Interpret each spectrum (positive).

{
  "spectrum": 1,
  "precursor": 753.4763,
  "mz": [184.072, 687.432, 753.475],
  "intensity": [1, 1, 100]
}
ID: Likely multiply charged ion. Another ion of the same compound would help confirm this. It comes off at 8.7 min. CE 15.

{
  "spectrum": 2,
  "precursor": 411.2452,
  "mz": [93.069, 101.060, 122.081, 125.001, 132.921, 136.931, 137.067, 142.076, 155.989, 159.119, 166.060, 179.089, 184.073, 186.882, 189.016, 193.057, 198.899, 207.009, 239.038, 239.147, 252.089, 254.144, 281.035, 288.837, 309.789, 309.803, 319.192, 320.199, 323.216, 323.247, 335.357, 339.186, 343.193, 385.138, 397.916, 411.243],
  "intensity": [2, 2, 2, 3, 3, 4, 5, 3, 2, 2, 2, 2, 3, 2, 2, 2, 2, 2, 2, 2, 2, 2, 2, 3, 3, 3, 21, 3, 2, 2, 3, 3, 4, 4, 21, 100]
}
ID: No formula scored well. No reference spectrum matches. It comes off at 7.1 min. CE 15.

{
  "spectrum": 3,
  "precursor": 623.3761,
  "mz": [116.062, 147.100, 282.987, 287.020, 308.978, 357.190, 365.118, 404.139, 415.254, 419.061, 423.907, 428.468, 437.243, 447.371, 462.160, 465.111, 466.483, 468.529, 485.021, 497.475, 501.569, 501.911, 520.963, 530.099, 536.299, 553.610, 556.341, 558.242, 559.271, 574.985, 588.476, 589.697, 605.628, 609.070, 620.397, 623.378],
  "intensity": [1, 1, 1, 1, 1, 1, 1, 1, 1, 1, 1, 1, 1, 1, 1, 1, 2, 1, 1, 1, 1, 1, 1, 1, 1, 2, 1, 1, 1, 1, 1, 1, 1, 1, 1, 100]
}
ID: Likely multiply charged ion. Another ion of the same compound would help confirm this. The spectrum may be mixed. It comes off at 7.5 min. CE 15.

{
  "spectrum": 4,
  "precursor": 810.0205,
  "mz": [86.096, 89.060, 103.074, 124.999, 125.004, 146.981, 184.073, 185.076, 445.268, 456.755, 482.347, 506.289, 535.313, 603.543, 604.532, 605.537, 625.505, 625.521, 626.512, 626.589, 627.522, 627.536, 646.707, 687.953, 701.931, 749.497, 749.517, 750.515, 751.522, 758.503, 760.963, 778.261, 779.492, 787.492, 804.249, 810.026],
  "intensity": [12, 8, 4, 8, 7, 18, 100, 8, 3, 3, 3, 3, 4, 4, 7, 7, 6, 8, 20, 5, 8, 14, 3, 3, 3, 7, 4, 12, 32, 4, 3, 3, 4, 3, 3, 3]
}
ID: No formula scored well. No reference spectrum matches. The spectrum may be mixed. It comes off at 10.2 min. CE 15.

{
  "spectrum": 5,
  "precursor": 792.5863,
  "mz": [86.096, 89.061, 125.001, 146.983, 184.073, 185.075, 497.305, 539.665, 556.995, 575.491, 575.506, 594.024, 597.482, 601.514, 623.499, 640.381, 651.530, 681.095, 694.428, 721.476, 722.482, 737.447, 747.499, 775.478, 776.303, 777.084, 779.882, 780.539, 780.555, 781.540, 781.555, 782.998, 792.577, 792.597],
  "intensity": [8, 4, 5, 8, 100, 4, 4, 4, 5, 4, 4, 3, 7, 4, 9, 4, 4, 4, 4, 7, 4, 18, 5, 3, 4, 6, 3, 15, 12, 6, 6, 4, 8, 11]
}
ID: C46H83NO7P+; most likely C46H82NO7P as [M+H]+. No structure assigned. Class: Glycerophospholipids. The spectrum may be mixed. It comes off at 9.9 min. CE 15.
Peaks: m/z 792.597 C46H83NO7P+ precursor | m/z 623.499 C34H72O7P+ loss of C12H11N | m/z 184.073 C5H15NO4P+ | m/z 146.983 C4H4O4P+ | m/z 86.096 C5H12N+

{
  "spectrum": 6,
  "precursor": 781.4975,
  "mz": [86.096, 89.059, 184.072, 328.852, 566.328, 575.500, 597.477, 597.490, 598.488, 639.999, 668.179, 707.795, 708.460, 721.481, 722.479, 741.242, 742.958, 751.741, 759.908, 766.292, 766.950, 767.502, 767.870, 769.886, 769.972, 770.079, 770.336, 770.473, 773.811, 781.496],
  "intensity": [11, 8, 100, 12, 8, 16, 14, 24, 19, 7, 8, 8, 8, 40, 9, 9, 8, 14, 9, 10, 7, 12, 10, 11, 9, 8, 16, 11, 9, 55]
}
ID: Neutral losses: C2H4O2 to 721.481. No formula scored well. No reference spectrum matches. The spectrum may be mixed. It comes off at 11.2 min. CE 15.

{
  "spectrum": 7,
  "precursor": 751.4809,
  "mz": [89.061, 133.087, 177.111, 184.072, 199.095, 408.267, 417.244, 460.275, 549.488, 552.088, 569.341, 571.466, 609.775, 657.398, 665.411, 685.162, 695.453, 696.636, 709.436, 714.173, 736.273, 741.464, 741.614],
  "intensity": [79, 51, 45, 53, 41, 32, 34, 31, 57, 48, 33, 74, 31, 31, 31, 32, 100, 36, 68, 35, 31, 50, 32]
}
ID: Likely multiply charged ion. Another ion of the same compound would help confirm this. The spectrum may be mixed. It comes off at 9.7 min. CE 15.

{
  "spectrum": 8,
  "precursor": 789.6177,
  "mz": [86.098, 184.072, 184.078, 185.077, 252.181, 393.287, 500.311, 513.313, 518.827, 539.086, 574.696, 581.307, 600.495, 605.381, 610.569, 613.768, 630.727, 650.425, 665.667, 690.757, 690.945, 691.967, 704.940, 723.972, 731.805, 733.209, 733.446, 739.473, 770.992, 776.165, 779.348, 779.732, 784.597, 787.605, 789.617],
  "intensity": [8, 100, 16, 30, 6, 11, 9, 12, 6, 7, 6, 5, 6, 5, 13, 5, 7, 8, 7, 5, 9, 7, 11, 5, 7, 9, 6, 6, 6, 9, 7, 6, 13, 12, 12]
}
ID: Lipid PC 36:1 (C44H86NO8P, [M+H]+); chains and positions are not fixed. The selected precursor is its M+1 isotope peak. The spectrum may be mixed. It comes off at 12.4 min. CE 15.

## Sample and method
MS platform: Waters SYNAPT G2-S
